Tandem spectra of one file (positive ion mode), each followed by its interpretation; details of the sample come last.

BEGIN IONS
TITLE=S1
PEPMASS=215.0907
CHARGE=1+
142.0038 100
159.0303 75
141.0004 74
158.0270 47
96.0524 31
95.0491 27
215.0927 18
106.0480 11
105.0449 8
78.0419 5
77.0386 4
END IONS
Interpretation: Fragments with one fitting formula: 105.0449 C6H5N2+, 95.0491 C6H7O+. Elutes at 0.0 min. CE 30.

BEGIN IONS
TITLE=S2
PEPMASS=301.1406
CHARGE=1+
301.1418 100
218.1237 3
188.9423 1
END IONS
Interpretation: The ion is C16H22NaO4+. Another ion of the same compound would help confirm this. Elutes at 0.0 min. CE 30.

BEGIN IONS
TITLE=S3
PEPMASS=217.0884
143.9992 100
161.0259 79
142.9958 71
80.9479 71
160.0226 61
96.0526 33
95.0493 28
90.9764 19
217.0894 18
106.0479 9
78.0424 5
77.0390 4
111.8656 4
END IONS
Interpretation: Losses from the precursor: C4H8 to 161.0259. Fragments with one fitting formula: 95.0493 C6H7O+. Elutes at 0.1 min. CE 30.

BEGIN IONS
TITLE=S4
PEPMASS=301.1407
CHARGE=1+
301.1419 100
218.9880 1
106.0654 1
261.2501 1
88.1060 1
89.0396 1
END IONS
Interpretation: The ion is C16H22NaO4+. Another ion of the same compound would help confirm this. Elutes at 0.1 min. CE 30.

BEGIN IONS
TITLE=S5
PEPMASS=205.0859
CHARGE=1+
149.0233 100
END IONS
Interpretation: The ion is C12H13O3+. Possibly formed in the source. Elutes at 0.2 min. CE 30.
Assigned peaks: 149.0233: C8H5O3+ (loss of C4H8)

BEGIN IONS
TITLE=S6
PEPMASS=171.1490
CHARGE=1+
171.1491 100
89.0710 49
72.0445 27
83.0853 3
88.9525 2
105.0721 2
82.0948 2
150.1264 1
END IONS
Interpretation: [M+H]+ of C9H18N2O; a weak lead is 3-Cyclohexyl-1,1-dimethylurea, CN(C)C(=O)NC1CCCCC1 or something close to it. Elutes at 0.2 min. CE 30.
Assigned peaks: 72.0445: C3H6NO+ (loss of C6H13N); 83.0853: C6H11+ (loss of C3H8N2O); 89.0710: C3H9N2O+ (loss of C6H10); 171.1491: precursor
Structure candidates for C9H18N2O [M+H]+, most likely first: 33% 3-Cyclohexyl-1,1-dimethylurea, CN(C)C(=O)NC1CCCCC1; 67% something else

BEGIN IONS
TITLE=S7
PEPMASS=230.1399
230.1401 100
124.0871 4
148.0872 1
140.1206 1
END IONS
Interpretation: Ion formula probably C12H16N5+. Elutes at 0.2 min. CE 30.
Assigned peaks: 124.0871: C6H10N3+; 148.0872: C8H10N3+ (loss of C4H6N2); 230.1401: precursor

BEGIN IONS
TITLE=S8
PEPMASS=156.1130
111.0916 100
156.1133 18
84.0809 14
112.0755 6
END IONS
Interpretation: Likely formula C7H13N3O ([M+H]+, ion C7H14N3O+). Class: Carboxylic acids and derivatives. Elutes at 0.2 min. CE 30.
Assigned peaks: 84.0809: C5H10N+ (loss of C2H4N2O); 111.0916: C6H11N2+ (loss of CH3NO); 112.0755: C6H10NO+ (loss of CH4N2); 156.1133: precursor

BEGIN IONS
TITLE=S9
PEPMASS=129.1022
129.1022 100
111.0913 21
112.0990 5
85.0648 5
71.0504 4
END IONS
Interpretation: Likely formula C6H12N2O ([M+H]+, ion C6H13N2O+). Elutes at 0.3 min. CE 30.
Assigned peaks: 85.0648: C5H9O+ (loss of CH4N2); 111.0913: C6H11N2+ (loss of H2O); 129.1022: precursor

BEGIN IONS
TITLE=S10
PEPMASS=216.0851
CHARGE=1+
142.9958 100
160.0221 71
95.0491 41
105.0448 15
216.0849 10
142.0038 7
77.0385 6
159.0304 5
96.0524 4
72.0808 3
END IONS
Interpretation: Losses from the precursor: C4H8 to 160.0221. Fragments with one fitting formula: 105.0448 C6H5N2+, 95.0491 C6H7O+, 77.0385 C6H5+. Elutes at 0.3 min. CE 30.

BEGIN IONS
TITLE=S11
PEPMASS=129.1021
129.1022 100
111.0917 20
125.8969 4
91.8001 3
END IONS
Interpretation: Likely formula C6H12N2O ([M+H]+, ion C6H13N2O+). A better scan would help confirm this. Elutes at 0.3 min. CE 30.
Assigned peaks: 111.0917: C6H11N2+ (loss of H2O); 129.1022: precursor
Structure candidates for C6H12N2O [M+H]+, most likely first: 8% N-(3,4,5,6-tetrahydro-2H-azepin-7-yl)hydroxylamine, ONC1=NCCCCC1; 5% 1-oxido-4-aza-1-azoniabicyclo[2.2.2]octane, [O-][N+]12CCN(CC1)CC2; 87% something else

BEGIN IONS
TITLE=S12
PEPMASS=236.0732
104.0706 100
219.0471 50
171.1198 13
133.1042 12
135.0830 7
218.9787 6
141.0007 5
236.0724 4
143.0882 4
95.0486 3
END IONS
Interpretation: Losses from the precursor: NH3 to 219.0471. Fragments with one fitting formula: 104.0706 C4H10NO2+. The spectrum may be mixed. Elutes at 0.4 min. CE 30.

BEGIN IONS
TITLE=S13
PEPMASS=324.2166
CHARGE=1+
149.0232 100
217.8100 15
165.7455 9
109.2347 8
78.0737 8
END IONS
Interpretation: Ion formula probably C18H30NO4+. Elutes at 0.4 min. CE 30.
Assigned peaks: 149.0232: C8H5O3+

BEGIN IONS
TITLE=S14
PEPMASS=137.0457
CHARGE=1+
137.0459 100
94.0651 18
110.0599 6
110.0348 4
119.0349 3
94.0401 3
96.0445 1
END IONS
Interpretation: Likely formula C5H4N4O ([M+H]+, ion C5H5N4O+). The spectrum may be mixed. Elutes at 0.4 min. CE 30.

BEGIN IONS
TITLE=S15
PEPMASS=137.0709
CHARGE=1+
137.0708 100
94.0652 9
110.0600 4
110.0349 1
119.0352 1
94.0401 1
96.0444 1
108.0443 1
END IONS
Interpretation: Likely 1-Methylnicotinamide, C[n+]1cccc(C(N)=O)c1 (C7H9N2O, [M]+). Class: Pyridines and derivatives. Elutes at 0.4 min. CE 30.
Assigned peaks: 94.0652: C6H8N+ (loss of HNCO); 96.0444: C5H6NO+ (loss of C2H3N); 108.0443: C6H6NO+ (loss of CH3N); 110.0600: C6H8NO+ (loss of HCN); 137.0708: precursor
Structure candidates for C7H9N2O [M]+, most likely first: 85% 1-Methylnicotinamide, C[n+]1cccc(C(N)=O)c1; 15% something else

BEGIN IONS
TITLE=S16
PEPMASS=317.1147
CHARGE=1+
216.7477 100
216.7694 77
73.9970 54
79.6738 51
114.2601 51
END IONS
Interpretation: The ion is C16H22KO4+. Another ion of the same compound would help confirm this. Some main peaks are unassigned, so the spectrum may be mixed. Elutes at 0.4 min. CE 30.

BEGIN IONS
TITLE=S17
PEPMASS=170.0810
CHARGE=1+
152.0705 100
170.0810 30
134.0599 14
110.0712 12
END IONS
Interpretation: Likely pyridoxine, Cc1ncc(CO)c(CO)c1O (C8H11NO3, [M+H]+). Class: Pyridines and derivatives. Elutes at 0.4 min. CE 30.
Assigned peaks: 134.0599: C8H8NO+ (loss of 2 H2O); 152.0705: C8H10NO2+ (loss of H2O); 170.0810: precursor
Structure candidates for C8H11NO3 [M+H]+, most likely first: 90% pyridoxine, Cc1ncc(CO)c(CO)c1O; 10% something else

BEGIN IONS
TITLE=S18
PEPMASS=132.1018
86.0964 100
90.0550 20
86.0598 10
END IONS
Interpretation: [M+H]+ of C6H13NO2; a weak lead is Leucine, CC(C)CC(N)C(=O)O or something close to it. Class: Carboxylic acids and derivatives. Elutes at 0.4 min. CE 30.
Assigned peaks: 86.0598: C4H8NO+ (loss of C2H6O); 86.0964: C5H12N+ (loss of CH2O2); 90.0550: C3H8NO2+ (loss of C3H6)
Structure candidates for C6H13NO2 [M+H]+, most likely first: 55% Leucine, CC(C)CC(N)C(=O)O; 6% Isoleucine, CCC(C)C(N)C(=O)O; 39% something else

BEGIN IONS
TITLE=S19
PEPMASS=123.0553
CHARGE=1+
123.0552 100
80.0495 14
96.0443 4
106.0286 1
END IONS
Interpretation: Likely Nicotinamide, NC(=O)c1cccnc1 (C6H6N2O, [M+H]+). Class: Pyridines and derivatives. Elutes at 0.4 min. CE 30.
Assigned peaks: 80.0495: C5H6N+ (loss of HNCO); 96.0443: C5H6NO+ (loss of HCN); 106.0286: C6H4NO+ (loss of NH3); 123.0552: precursor
Structure candidates for C6H6N2O [M+H]+, most likely first: 88% Nicotinamide, NC(=O)c1cccnc1; 12% something else

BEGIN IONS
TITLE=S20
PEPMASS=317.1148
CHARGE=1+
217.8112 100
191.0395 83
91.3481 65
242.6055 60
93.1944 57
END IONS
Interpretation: The ion is C16H22KO4+. Another ion of the same compound would help confirm this. Some main peaks are unassigned, so the spectrum may be mixed. Elutes at 0.4 min. CE 30.

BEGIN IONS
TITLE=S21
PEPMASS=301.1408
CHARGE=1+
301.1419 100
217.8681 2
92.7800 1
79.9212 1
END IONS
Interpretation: The ion is C16H22NaO4+. Another ion of the same compound would help confirm this. Elutes at 0.5 min. CE 30.

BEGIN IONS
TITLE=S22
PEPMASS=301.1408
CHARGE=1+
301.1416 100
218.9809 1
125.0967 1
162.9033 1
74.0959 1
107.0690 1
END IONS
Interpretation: The ion is C16H22NaO4+. Another ion of the same compound would help confirm this. Elutes at 0.5 min. CE 30.

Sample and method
Source: Homo sapiens
Mass spectrometer: Thermo Q Exactive HF hybrid Orbitrap
Mass range: lowmz
Material: iPSC-derived cardiomyocytes
Time: 12 days
Treatment: fatty acid supplementation
Method: reversed phase C18, positive mode
Genotype: HADHA mutant
Data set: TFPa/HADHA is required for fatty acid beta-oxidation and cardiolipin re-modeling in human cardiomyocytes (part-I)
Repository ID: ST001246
